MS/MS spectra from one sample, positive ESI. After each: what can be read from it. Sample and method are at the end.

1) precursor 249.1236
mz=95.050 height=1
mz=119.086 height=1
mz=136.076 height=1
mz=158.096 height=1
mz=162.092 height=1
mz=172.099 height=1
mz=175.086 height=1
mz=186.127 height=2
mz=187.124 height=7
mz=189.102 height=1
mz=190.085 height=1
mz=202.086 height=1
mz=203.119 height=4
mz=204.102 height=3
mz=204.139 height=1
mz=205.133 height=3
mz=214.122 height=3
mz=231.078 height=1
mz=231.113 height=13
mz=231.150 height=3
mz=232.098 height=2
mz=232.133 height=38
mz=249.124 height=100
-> Tentative composition C13H17N2O3+. It comes off at 1.9 min.

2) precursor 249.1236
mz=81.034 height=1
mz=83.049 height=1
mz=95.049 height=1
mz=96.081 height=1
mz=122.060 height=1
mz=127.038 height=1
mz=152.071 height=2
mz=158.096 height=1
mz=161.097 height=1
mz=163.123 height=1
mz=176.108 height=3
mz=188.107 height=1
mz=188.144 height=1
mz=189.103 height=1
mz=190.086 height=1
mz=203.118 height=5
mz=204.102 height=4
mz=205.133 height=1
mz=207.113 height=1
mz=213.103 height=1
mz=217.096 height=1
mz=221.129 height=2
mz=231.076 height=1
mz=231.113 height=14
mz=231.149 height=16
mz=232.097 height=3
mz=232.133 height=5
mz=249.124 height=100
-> Tentative composition C13H17N2O3+. Confidence 0.60. It comes off at 2.2 min.
Annotated peaks: 249.124: C13H17N2O3+ (precursor); 232.097: C13H14NO3+ loss of NH3; 231.113: C13H15N2O2+ loss of H2O; 221.129: C12H17N2O2+ loss of CO; 217.096: C12H13N2O2+ loss of CH4O; 213.103: C13H13N2O+ loss of 2 H2O; 207.113: C11H15N2O2+ loss of C2H2O; 205.133: C12H17N2O+ loss of CO2; 204.102: C12H14NO2+ loss of CH3NO; 203.118: C12H15N2O+ loss of CH2O2; 190.086: C11H12NO2+ loss of C2H5NO; 189.103: C11H13N2O+ loss of C2H4O2; 188.107: C12H14NO+ loss of CH3NO2; 176.108: C11H14NO+ loss of C2H3NO2; 161.097: C11H13O+ loss of C2H4N2O2; 158.096: C11H12N+ loss of C2H5NO3; 152.071: C8H10NO2+ loss of C5H7NO; 127.038: C6H7O3+; 122.060: C7H8NO+; 96.081: C6H10N+; 95.049: C6H7O+

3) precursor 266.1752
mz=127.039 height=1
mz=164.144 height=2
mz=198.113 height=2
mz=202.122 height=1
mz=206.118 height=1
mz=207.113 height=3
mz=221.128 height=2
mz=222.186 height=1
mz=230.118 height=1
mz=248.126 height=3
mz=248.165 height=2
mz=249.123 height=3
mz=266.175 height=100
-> The ion is C15H24NO3+. It comes off at 2.2 min.

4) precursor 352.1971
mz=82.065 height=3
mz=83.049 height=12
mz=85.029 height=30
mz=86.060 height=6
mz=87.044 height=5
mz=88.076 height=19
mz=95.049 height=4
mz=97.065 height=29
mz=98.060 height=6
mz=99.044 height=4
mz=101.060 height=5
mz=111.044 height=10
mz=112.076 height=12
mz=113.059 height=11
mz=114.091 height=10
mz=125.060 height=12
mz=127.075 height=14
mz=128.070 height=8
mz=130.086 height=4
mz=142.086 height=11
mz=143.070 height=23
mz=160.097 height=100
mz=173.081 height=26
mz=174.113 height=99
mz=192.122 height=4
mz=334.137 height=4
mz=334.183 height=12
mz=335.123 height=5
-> Tentative composition C15H30NO8+. This scan alone may not settle the call. Confidence 0.83. It comes off at 2.3 min.
Annotated peaks: 192.122: C8H18NO4+; 174.113: C8H16NO3+; 173.081: C8H13O4+; 160.097: C7H14NO3+; 143.070: C7H11O3+; 142.086: C7H12NO2+; 130.086: C6H12NO2+; 128.070: C6H10NO2+; 127.075: C7H11O2+; 125.060: C7H9O2+; 114.091: C6H12NO+; 113.059: C6H9O2+; 112.076: C6H10NO+; 111.044: C6H7O2+; 101.060: C5H9O2+; 98.060: C5H8NO+; 97.065: C6H9O+; 95.049: C6H7O+; 88.076: C4H10NO+; 87.044: C4H7O2+; 86.060: C4H8NO+; 85.029: C4H5O2+; 83.049: C5H7O+

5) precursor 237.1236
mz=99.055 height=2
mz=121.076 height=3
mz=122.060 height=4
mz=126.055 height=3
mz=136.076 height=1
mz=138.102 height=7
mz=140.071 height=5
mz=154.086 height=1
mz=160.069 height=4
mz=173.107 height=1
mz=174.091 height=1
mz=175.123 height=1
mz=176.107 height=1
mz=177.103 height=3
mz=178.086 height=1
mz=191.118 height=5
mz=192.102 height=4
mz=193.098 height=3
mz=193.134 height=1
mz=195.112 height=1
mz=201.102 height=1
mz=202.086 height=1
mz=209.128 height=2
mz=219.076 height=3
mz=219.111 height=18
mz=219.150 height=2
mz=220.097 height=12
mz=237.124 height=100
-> The ion is C12H17N2O3+. Confidence 0.99. It comes off at 2.1 min.
Annotated peaks: 237.124: C12H17N2O3+ (precursor); 220.097: C12H14NO3+ loss of NH3; 209.128: C11H17N2O2+ loss of CO; 202.086: C12H12NO2+ loss of H2O + NH3; 201.102: C12H13N2O+ loss of 2 H2O; 195.112: C10H15N2O2+ loss of C2H2O; 193.134: C11H17N2O+ loss of CO2; 193.098: C10H13N2O2+ loss of C2H4O; 192.102: C11H14NO2+ loss of CH3NO; 191.118: C11H15N2O+ loss of CH2O2; 178.086: C10H12NO2+ loss of C2H5NO; 177.103: C10H13N2O+ loss of C2H4O2; 176.107: C11H14NO+ loss of CH3NO2; 175.123: C11H15N2+ loss of CH2O3; 174.091: C11H12NO+ loss of CH5NO2; 173.107: C11H13N2+ loss of CH2O2 + H2O; 154.086: C8H12NO2+ loss of C4H5NO; 140.071: C7H10NO2+ loss of C5H7NO; 136.076: C8H10NO+; 126.055: C6H8NO2+; 122.060: C7H8NO+; 121.076: C7H9N2+; 99.055: C4H7N2O+

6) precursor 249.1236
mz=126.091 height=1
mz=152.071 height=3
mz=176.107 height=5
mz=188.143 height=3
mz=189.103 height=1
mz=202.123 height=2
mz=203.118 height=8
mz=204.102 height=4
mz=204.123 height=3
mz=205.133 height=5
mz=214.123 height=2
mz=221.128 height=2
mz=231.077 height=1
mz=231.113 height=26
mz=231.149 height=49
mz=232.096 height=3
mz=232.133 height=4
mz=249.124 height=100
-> Tentative composition C13H17N2O3+. It comes off at 2.3 min.

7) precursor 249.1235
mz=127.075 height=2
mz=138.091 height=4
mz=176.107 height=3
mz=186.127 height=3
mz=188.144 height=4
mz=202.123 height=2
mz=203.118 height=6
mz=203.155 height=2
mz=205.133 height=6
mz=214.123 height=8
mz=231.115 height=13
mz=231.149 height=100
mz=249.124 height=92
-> The ion is C13H17N2O3+. It comes off at 2.4 min.

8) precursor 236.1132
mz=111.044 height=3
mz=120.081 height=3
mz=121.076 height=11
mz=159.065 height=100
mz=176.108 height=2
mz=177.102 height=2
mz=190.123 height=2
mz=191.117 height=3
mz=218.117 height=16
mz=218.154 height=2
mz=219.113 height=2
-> [M+NH4]+ of C9H14O6, probably triacetin, CC(=O)OCC(COC(C)=O)OC(C)=O. Confidence 0.79. It comes off at 1.8 min.
Annotated peaks: 159.065: C7H11O4+ loss of C2H7NO2
Structure candidates for C9H14O6 [M+NH4]+, most likely first: triacetin, CC(=O)OCC(COC(C)=O)OC(C)=O, p=0.79; 1,1-diacetyloxypropan-2-yl acetate, CC(=O)OC(C)C(OC(C)=O)OC(C)=O, p=0.04; other, p=0.17

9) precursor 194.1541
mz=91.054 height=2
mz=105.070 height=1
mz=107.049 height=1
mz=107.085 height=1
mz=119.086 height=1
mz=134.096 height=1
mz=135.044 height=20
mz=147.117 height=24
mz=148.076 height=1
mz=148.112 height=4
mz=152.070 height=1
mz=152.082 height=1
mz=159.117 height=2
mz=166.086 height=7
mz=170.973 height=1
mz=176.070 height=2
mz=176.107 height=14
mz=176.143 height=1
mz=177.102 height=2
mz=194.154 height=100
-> C12H20NO+; most likely C12H19NO as [M+H]+. No structure assigned. It comes off at 2.0 min.

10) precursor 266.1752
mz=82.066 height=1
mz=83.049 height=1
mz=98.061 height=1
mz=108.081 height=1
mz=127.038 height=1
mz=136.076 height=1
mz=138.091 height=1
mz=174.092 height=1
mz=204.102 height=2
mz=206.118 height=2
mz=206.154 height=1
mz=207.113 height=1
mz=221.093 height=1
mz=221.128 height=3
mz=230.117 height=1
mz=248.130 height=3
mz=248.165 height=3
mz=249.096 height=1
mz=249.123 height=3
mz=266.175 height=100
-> The ion is C15H24NO3+. It comes off at 2.0 min.

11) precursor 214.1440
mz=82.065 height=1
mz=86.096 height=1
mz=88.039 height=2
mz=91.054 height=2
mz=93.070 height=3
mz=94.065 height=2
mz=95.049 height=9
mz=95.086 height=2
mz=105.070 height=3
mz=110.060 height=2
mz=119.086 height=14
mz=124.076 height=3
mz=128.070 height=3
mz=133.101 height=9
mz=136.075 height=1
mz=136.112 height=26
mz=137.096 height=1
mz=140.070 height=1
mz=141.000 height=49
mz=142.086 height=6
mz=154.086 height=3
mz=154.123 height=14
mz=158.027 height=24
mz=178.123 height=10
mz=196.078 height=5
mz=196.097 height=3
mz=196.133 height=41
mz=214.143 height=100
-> C11H20NO3+; most likely C11H19NO3 as [M+H]+. No structure assigned. Confidence 0.85. It comes off at 2.3 min.
Annotated peaks: 214.143: C11H20NO3+ (precursor); 196.133: C11H18NO2+ loss of H2O; 178.123: C11H16NO+ loss of 2 H2O; 154.123: C9H16NO+ loss of C2H4O2; 154.086: C8H12NO2+ loss of C3H8O; 142.086: C7H12NO2+ loss of C4H8O; 136.112: C9H14N+ loss of C2H6O3; 128.070: C6H10NO2+ loss of C5H10O; 124.076: C7H10NO+ loss of C4H10O2; 119.086: C9H11+ loss of C2H9NO3; 105.070: C8H9+; 95.049: C6H7O+; 93.070: C7H9+

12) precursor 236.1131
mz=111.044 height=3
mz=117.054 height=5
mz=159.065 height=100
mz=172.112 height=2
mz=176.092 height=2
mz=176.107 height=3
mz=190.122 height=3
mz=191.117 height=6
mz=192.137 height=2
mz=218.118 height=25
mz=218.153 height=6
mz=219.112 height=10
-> [M+NH4]+ of C9H14O6, probably triacetin, CC(=O)OCC(COC(C)=O)OC(C)=O. Confidence 0.79. It comes off at 2.0 min.
Annotated peaks: 159.065: C7H11O4+ loss of C2H7NO2; 117.054: C5H9O3+
Structure candidates for C9H14O6 [M+NH4]+, most likely first: triacetin, CC(=O)OCC(COC(C)=O)OC(C)=O, p=0.79; 1,1-diacetyloxypropan-2-yl acetate, CC(=O)OC(C)C(OC(C)=O)OC(C)=O, p=0.04; other, p=0.17

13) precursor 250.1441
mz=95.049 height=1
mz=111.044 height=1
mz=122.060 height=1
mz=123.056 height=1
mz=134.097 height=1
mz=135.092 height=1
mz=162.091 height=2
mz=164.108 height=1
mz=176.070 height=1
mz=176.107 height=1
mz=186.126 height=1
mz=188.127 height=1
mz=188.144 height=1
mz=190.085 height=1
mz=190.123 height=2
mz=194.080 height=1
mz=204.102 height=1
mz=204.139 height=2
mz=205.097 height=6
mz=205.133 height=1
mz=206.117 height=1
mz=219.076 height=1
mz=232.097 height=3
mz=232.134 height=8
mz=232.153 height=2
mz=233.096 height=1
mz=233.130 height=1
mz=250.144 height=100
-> Tentative composition C14H20NO3+. Confidence 0.67. It comes off at 2.2 min.
Annotated peaks: 250.144: C14H20NO3+ (precursor); 232.134: C14H18NO2+ loss of H2O; 206.117: C12H16NO2+ loss of C2H4O; 204.139: C13H18NO+ loss of CH2O2; 204.102: C12H14NO2+ loss of C2H6O; 190.123: C12H16NO+ loss of C2H4O2; 188.144: C13H18N+ loss of CH2O3; 176.107: C11H14NO+ loss of C3H6O2; 176.070: C10H10NO2+ loss of C4H10O; 164.108: C10H14NO+ loss of C4H6O2; 162.091: C10H12NO+ loss of C4H8O2; 134.097: C9H12N+; 122.060: C7H8NO+; 111.044: C6H7O2+; 95.049: C6H7O+

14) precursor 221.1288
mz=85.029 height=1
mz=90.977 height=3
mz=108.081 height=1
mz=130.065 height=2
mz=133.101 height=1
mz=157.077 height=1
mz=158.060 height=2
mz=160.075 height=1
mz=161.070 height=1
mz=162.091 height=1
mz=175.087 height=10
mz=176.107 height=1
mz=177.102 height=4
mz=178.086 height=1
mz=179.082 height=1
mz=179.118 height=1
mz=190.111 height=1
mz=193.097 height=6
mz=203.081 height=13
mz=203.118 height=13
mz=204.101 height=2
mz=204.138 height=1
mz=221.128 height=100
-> The ion is C12H17N2O2+. Confidence 0.99. It comes off at 2.0 min.
Annotated peaks: 221.128: C12H17N2O2+ (precursor); 204.101: C12H14NO2+ loss of NH3; 203.118: C12H15N2O+ loss of H2O; 193.097: C10H13N2O2+ loss of C2H4; 179.118: C10H15N2O+ loss of C2H2O; 179.082: C9H11N2O2+ loss of C3H6; 178.086: C10H12NO2+ loss of C2H5N; 177.102: C10H13N2O+ loss of C2H4O; 176.107: C11H14NO+ loss of CH3NO; 175.087: C10H11N2O+ loss of C2H6O; 162.091: C10H12NO+ loss of C2H5NO; 161.070: C9H9N2O+ loss of C3H8O; 160.075: C10H10NO+ loss of C2H7NO; 158.060: C10H8NO+ loss of C2H9NO; 157.077: C10H9N2+ loss of C2H8O2; 130.065: C9H8N+ loss of C3H9NO2; 108.081: C7H10N+; 85.029: C4H5O2+

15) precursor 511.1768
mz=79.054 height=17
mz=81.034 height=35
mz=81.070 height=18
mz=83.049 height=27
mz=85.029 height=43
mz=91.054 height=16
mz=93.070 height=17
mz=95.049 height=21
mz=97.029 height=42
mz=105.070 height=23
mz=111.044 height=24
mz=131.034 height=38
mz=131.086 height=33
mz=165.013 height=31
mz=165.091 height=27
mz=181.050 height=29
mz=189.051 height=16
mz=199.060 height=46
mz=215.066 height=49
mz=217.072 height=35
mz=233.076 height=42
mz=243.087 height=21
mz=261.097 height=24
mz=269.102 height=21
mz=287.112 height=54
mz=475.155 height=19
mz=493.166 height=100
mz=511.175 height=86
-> Mass differences fit H2O to 493.166, 2 H2O to 475.155. Ranked ion formulas (unconfirmed): C19H31N2O14+ 0.87. Under C19H31N2O14+: fragments: 493.166 C19H29N2O13+, 475.155 C19H27N2O12+, 287.112 C13H19O7+, 269.102 C13H17O6+, 261.097 C11H17O7+, 243.087 C11H15O6+, 233.076 C8H13N2O6+, 217.072 C9H13O6+, 215.066 C8H11N2O5+, 199.060 C9H11O5+, 189.051 C6H9N2O5+, 181.050 C9H9O4+, 165.091 C10H13O2+, 165.013 C3H5N2O6+, 131.086 C10H11+, 131.034 C5H7O4+, 111.044 C6H7O2+, 105.070 C8H9+, 97.029 C5H5O2+, 95.049 C6H7O+, 93.070 C7H9+, 91.054 C7H7+, 85.029 C4H5O2+, 83.049 C5H7O+, 81.070 C6H9+, 81.034 C5H5O+, 79.054 C6H7+. It comes off at 1.7 min.

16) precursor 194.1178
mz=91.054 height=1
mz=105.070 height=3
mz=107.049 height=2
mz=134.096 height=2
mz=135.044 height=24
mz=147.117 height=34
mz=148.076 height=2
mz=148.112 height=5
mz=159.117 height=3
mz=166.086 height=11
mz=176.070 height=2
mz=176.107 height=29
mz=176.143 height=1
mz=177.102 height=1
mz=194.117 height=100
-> The ion is C11H16NO2+. Confidence 1.00. It comes off at 2.0 min.
Annotated peaks: 194.117: C11H16NO2+ (precursor); 176.107: C11H14NO+ loss of H2O; 166.086: C9H12NO2+ loss of C2H4; 148.112: C10H14N+ loss of CH2O2; 148.076: C9H10NO+ loss of C2H6O; 135.044: C8H7O2+ loss of C3H9N; 134.096: C9H12N+ loss of C2H4O2; 107.049: C7H7O+ loss of C4H9NO; 105.070: C8H9+ loss of C3H7NO2

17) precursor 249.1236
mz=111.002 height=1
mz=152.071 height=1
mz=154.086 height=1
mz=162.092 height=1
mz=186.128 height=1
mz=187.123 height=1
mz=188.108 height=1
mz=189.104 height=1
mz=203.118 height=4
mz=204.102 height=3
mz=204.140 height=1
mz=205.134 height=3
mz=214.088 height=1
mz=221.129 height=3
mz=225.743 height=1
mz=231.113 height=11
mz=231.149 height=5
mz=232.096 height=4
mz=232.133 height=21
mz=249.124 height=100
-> The ion is C13H17N2O3+. Confidence 0.92. It comes off at 2.0 min.
Annotated peaks: 249.124: C13H17N2O3+ (precursor); 232.096: C13H14NO3+ loss of NH3; 231.113: C13H15N2O2+ loss of H2O; 221.129: C12H17N2O2+ loss of CO; 205.134: C12H17N2O+ loss of CO2; 204.102: C12H14NO2+ loss of CH3NO; 203.118: C12H15N2O+ loss of CH2O2; 188.108: C12H14NO+ loss of CH3NO2; 187.123: C12H15N2+ loss of CH2O3; 162.092: C10H12NO+ loss of C3H5NO2; 154.086: C8H12NO2+ loss of C5H5NO; 152.071: C8H10NO2+ loss of C5H7NO

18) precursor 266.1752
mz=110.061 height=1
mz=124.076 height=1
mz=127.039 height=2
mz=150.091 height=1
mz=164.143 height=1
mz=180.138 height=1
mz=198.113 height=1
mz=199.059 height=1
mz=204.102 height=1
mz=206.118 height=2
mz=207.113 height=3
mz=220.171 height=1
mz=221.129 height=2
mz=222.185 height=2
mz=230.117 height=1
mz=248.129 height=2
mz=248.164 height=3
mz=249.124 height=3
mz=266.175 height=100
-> The ion is C15H24NO3+. Confidence 0.91. It comes off at 2.1 min.
Annotated peaks: 266.175: C15H24NO3+ (precursor); 248.164: C15H22NO2+ loss of H2O; 222.185: C14H24NO+ loss of CO2; 206.118: C12H16NO2+ loss of C3H8O; 204.102: C12H14NO2+ loss of C3H10O; 198.113: C10H16NO3+ loss of C5H8; 180.138: C11H18NO+ loss of C4H6O2; 164.143: C11H18N+; 150.091: C9H12NO+; 127.039: C6H7O3+; 124.076: C7H10NO+; 110.061: C6H8NO+

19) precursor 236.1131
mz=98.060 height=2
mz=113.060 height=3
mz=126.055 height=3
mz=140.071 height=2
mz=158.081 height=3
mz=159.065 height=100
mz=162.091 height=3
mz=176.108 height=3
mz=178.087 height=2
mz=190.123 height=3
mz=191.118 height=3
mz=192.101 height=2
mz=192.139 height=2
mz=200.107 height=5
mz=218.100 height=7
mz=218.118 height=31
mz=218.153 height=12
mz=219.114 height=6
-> [M+NH4]+ of C9H14O6, probably triacetin, CC(=O)OCC(COC(C)=O)OC(C)=O. Confidence 0.79. It comes off at 2.1 min.
Annotated peaks: 159.065: C7H11O4+ loss of C2H7NO2
Structure candidates for C9H14O6 [M+NH4]+, most likely first: triacetin, CC(=O)OCC(COC(C)=O)OC(C)=O, p=0.79; 1,1-diacetyloxypropan-2-yl acetate, CC(=O)OC(C)C(OC(C)=O)OC(C)=O, p=0.04; other, p=0.17

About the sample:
Source given for the study: environmental samples
Mass spectrometer: Q Exactive
Preparation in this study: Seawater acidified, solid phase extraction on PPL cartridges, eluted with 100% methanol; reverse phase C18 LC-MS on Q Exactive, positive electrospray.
Extract: solid phase extraction (PPL), methanol
Method: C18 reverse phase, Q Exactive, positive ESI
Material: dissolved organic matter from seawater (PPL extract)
Study: Lab ETNP 2017 and 2018
